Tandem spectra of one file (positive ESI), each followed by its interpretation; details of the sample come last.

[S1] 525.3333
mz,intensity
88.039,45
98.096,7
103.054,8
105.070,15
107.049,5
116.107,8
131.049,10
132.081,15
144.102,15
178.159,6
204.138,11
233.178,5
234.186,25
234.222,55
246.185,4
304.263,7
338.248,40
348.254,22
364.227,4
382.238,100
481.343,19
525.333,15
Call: Neutral losses: CO2 to 481.343. Ion formula probably C31H45N2O5+. It comes off at 3.4 min.

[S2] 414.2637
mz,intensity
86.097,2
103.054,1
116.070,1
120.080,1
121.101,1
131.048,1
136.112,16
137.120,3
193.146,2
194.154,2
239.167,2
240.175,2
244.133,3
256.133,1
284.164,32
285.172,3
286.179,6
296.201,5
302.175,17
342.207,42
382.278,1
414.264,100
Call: Ion formula probably C25H36NO4+. It comes off at 3.4 min.

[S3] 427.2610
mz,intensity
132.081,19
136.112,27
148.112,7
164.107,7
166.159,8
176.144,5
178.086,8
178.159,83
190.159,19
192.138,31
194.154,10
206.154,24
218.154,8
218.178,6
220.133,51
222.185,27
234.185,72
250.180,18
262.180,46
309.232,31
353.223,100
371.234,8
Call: Ion formula probably C25H35N2O4+. It comes off at 3.4 min.

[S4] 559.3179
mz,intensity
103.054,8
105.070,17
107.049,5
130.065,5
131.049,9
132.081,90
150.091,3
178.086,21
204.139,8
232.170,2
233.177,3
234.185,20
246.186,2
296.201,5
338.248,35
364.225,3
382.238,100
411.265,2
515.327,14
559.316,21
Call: Neutral losses: CO2 to 515.327. Ion formula probably C34H43N2O5+. It comes off at 3.4 min.

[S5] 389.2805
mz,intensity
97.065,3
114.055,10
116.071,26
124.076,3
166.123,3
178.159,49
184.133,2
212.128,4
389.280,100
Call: Ion formula probably C23H37N2O3+. It comes off at 3.5 min.

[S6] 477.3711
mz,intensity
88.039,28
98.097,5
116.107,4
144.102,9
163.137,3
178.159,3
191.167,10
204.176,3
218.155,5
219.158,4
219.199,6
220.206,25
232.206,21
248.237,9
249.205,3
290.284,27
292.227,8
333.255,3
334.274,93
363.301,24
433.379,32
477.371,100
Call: By mass alone: 98.097 C6H12N+, 88.039 C3H6NO2+. Ranked ion formulas (unconfirmed): C28H49N2O4+ (score 0.16, explains 97%). It comes off at 3.5 min.

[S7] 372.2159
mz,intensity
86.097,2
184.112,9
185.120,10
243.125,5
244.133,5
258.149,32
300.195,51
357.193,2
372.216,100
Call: Ion formula probably C22H30NO4+. A better scan would help confirm this. It comes off at 3.4 min.

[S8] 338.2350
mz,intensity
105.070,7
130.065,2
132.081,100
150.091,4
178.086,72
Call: By mass alone: 132.081 C9H10N+, 105.070 C8H9+. Ranked ion formulas (unconfirmed): C16H36NO4S+ (score 0.12, explains 96%). It comes off at 3.5 min.

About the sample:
Organism or sample type: Amycolatopsis
MS platform: Q-Exactive
Study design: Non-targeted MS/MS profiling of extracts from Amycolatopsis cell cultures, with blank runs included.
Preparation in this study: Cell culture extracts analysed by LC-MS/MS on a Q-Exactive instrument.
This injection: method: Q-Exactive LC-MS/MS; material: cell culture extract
Study: Amycolatopsis Extracts
Repository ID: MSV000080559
